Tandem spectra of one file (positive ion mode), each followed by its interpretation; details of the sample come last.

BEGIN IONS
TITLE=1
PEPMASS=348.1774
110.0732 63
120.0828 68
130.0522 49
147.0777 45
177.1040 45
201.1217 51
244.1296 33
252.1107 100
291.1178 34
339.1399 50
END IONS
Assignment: By mass alone: 147.0777 C5H11N2O3+. Formula: undetermined. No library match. RT 2.8 min.

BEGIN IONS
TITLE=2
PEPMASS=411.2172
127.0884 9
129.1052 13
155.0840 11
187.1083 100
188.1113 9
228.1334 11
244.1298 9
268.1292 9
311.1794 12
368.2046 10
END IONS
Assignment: Formula: undetermined. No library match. RT 2.4 min.

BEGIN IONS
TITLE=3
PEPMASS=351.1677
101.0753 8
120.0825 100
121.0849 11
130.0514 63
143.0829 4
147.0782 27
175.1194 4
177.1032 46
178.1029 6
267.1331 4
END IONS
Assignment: Ion formula C16H23N4O5+; adduct and structure open. Confidence 0.97. RT 2.7 min.
Assigned peaks: 130.0514 = C5H8NO3+; 143.0829 = C6H11N2O2+; 147.0782 = C5H11N2O3+; 177.1032 = C10H13N2O+

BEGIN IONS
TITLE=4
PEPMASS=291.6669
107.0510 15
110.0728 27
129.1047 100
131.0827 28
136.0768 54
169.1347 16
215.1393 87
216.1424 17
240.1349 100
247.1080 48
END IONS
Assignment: Formula: undetermined. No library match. RT 3.1 min.

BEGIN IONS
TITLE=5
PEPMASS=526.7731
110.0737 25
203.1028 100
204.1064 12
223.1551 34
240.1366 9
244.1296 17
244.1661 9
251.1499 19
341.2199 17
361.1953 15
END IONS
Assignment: Formula: undetermined. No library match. RT 3.3 min.

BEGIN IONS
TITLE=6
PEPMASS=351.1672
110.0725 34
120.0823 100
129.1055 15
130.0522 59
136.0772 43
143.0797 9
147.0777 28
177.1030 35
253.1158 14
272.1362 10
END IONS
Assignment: [M+H]+ of C16H22N4O5; a weak lead is Gly-Phe-Gln, NCC(=O)NC(Cc1ccccc1)C(=O)NC(CCC(N)=O)C(=O)O or something close to it. Confidence 0.51. RT 2.9 min.
Structure candidates for C16H22N4O5 [M+H]+, most likely first: Gly-Phe-Gln, NCC(=O)NC(Cc1ccccc1)C(=O)NC(CCC(N)=O)C(=O)O 35%; not listed 65%
Assigned peaks: 110.0725 = C5H8N3+; 120.0823 = C8H10N+; 136.0772 = C8H10NO+; 147.0777 = C5H11N2O3+; 177.1030 = C10H13N2O+

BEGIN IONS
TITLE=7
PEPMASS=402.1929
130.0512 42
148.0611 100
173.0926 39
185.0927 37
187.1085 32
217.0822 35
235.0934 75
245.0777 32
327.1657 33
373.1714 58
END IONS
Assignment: By mass alone: 173.0926 C7H13N2O3+, 130.0512 C5H8NO3+. Formula: undetermined. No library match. RT 2.7 min.

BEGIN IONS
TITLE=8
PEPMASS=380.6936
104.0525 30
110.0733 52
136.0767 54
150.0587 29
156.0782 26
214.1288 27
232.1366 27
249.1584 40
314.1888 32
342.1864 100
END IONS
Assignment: By mass alone: 136.0767 C8H10NO+. Commonly read as 136.0767 (tyrosine immonium), though other structures fit. Formula: undetermined. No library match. RT 3.2 min.

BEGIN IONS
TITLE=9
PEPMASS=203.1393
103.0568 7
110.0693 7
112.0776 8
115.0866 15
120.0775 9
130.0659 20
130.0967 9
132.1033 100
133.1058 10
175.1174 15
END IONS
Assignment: By mass alone: 132.1033 C6H14NO2+, 115.0866 C5H11N2O+. Formula: undetermined. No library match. RT 2.4 min.

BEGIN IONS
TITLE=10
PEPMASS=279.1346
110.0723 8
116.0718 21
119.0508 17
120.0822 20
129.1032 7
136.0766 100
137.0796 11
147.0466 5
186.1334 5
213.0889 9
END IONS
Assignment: [M+H]+ of C14H18N2O4; a weak lead is tyrosyl-proline, NC(Cc1ccc(O)cc1)C(=O)N1CCCC1C(=O)O or something close to it. Likely class: Carboxylic acids and derivatives. This scan alone may not settle the call. Confidence 0.52. RT 3.0 min.
Structure candidates for C14H18N2O4 [M+H]+, most likely first: tyrosyl-proline, NC(Cc1ccc(O)cc1)C(=O)N1CCCC1C(=O)O 35%; not listed 65%
Assigned peaks: 116.0718 = C5H10NO2+; 120.0822 = C8H10N+; 129.1032 = C6H13N2O+; 136.0766 = C8H10NO+; 213.0889 = C9H13N2O4+

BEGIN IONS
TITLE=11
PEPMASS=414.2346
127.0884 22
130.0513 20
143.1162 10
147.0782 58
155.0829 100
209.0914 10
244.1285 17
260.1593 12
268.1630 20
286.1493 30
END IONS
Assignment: By mass alone: 155.0829 C7H11N2O2+, 130.0513 C5H8NO3+. Formula: undetermined. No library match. RT 3.2 min.

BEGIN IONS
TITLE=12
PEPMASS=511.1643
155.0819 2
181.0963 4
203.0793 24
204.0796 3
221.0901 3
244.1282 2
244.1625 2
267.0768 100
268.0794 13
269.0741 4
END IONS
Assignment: Best ion formula, uncertain: C20H32N4NaO6S2+. Likely class: Carboxylic acids and derivatives. Confidence 0.88. RT 2.9 min.

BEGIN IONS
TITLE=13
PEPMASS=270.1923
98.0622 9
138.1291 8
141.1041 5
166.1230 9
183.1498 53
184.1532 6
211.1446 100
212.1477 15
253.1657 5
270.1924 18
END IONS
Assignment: [M+H]+ of C12H23N5O2; a weak lead is cyclo(L-Leu-Arg), CC(C)CC1NC(=O)C(CCCNC(=N)N)NC1=O or something close to it. Likely class: Carboxylic acids and derivatives. Confidence 0.51. RT 3.1 min.
Structure candidates for C12H23N5O2 [M+H]+, most likely first: cyclo(L-Leu-Arg), CC(C)CC1NC(=O)C(CCCNC(=N)N)NC1=O 36%; CCC(C)C1NC(=O)C(CCCNC(=N)N)NC1=O (in silico) 8%; not listed 56%
Assigned peaks: 138.1291 = C9H16N+; 166.1230 = C10H16NO+; 183.1498 = C10H19N2O+; 211.1446 = C11H19N2O2+; 270.1924 = C12H24N5O2+ precursor

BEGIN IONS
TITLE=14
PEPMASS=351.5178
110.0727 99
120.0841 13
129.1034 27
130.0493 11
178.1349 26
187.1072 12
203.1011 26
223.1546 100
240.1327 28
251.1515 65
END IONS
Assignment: By mass alone: 129.1034 C6H13N2O+. Formula: undetermined. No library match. RT 3.2 min.

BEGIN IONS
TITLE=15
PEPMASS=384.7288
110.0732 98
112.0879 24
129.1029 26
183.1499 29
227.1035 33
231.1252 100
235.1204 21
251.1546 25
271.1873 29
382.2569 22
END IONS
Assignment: By mass alone: 129.1029 C6H13N2O+. Formula: undetermined. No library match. RT 3.2 min.

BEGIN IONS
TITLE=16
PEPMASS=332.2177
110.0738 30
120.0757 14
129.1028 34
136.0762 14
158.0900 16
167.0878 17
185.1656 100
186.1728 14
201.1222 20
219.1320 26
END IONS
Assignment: Best ion formula, uncertain: C15H30N3O5+. This scan alone may not settle the call. Confidence 0.78. RT 3.0 min.
Structure candidates for C15H29N3O5 [M+H]+, most likely first: Leu-Val-Thr, CC(C)CC(N)C(=O)NC(C(=O)NC(C(=O)O)C(C)O)C(C)C 8%; Ile-Val-Thr, CCC(C)C(N)C(=O)NC(C(=O)NC(C(=O)O)C(C)O)C(C)C 3%; Ile-Ser-Ile, CCC(C)C(N)C(=O)NC(CO)C(=O)NC(C(=O)O)C(C)CC 3%; not listed 86%
Assigned peaks: 129.1028 = C6H13N2O+; 136.0762 = C8H10NO+; 185.1656 = C10H21N2O+

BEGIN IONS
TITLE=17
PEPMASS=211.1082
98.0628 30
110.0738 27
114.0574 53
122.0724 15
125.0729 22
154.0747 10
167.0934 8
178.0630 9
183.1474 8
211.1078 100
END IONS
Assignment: Best ion formula, uncertain: C10H15N2O3+. This scan alone may not settle the call. RT 2.8 min.

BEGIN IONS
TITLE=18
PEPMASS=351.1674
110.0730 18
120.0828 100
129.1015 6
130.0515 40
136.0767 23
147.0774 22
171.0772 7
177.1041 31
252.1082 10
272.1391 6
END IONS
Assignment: Ion formula C16H23N4O5+; adduct and structure open. Confidence 0.94. RT 2.8 min.
Assigned peaks: 130.0515 = C5H8NO3+; 136.0767 = C8H10NO+; 147.0774 = C5H11N2O3+; 171.0772 = C7H11N2O3+; 177.1041 = C10H13N2O+

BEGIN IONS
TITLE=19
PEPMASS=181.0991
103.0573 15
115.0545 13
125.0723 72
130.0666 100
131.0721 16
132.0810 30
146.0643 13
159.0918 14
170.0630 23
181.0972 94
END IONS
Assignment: Best ion formula, uncertain: C9H13N2O2+. RT 3.0 min.

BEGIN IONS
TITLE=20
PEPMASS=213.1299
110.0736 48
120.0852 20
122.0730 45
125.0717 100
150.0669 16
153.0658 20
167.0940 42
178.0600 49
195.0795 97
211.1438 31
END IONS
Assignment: Formula: undetermined. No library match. RT 2.8 min.

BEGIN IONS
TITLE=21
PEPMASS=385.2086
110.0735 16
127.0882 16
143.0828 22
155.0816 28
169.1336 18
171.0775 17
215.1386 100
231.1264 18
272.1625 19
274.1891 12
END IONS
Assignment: Best ion formula, uncertain: C17H29N4O6+. Confidence 0.56. RT 2.8 min.
Assigned peaks: 127.0882 = C6H11N2O+; 143.0828 = C6H11N2O2+; 155.0816 = C7H11N2O2+; 169.1336 = C9H17N2O+; 171.0775 = C7H11N2O3+; 231.1264 = C14H17NO2+•; 272.1625 = C12H22N3O4+

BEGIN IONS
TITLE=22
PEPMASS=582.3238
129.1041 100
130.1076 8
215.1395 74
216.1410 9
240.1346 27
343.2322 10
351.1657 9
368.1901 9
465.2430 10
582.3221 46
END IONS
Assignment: Likely formula C26H43N7O8 ([M+H]+, ion C26H44N7O8+). Likely class: Polypeptides. Confidence 0.96. RT 3.0 min.
Assigned peaks: 215.1395 = C10H19N2O3+; 343.2322 = C11H31N6O6+; 368.1901 = C11H26N7O7+; 582.3221 = C26H44N7O8+ precursor

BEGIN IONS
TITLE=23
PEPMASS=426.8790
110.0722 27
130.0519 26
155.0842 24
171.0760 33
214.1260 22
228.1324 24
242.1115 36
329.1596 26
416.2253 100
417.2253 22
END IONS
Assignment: Formula: undetermined. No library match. RT 2.8 min.

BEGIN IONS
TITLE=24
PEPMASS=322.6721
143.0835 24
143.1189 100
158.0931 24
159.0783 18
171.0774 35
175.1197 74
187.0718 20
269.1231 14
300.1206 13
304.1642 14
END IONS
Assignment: Formula: undetermined. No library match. RT 2.4 min.

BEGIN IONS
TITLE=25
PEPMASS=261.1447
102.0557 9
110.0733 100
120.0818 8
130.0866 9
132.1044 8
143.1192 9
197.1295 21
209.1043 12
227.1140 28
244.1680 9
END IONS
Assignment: Likely formula C11H20N2O5 ([M+H]+, ion C11H21N2O5+). Likely class: Carboxylic acids and derivatives. This scan alone may not settle the call. Confidence 0.76. RT 2.8 min.
Assigned peaks: 102.0557 = C4H8NO2+; 120.0818 = C8H10N+; 130.0866 = C6H12NO2+; 143.1192 = C7H15N2O+; 197.1295 = C10H17N2O2+

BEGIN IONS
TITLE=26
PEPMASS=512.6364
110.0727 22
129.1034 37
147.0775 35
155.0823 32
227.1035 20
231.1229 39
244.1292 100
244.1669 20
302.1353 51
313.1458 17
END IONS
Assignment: By mass alone: 155.0823 C7H11N2O2+, 147.0775 C5H11N2O3+, 129.1034 C6H13N2O+. Formula: undetermined. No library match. RT 3.2 min.

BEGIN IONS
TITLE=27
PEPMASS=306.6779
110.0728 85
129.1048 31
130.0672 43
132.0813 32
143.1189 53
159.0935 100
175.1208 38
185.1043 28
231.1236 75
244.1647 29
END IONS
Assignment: Formula: undetermined. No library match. RT 3.1 min.

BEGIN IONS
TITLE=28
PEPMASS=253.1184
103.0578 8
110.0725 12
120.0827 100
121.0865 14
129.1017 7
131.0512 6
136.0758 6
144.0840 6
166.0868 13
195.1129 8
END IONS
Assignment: Ion formula C12H17N2O4+; adduct and structure open. Some main peaks are unassigned, so the spectrum may be mixed. RT 3.3 min.

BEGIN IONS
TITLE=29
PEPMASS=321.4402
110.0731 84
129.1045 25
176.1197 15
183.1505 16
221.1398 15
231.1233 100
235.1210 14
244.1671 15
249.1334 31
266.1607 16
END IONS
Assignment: Formula: undetermined. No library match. RT 3.3 min.

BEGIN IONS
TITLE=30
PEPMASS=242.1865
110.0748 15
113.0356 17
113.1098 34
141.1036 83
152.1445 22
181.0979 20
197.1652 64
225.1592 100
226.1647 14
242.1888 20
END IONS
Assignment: By mass alone: 152.1445 C10H18N+, 141.1036 C7H13N2O+, 113.0356 C4H5N2O2+. Formula: undetermined. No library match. RT 3.2 min.

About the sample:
Instrument: maXis
Method: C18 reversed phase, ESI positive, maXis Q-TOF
Run type: medium control
Medium: BHI liquid medium
Project: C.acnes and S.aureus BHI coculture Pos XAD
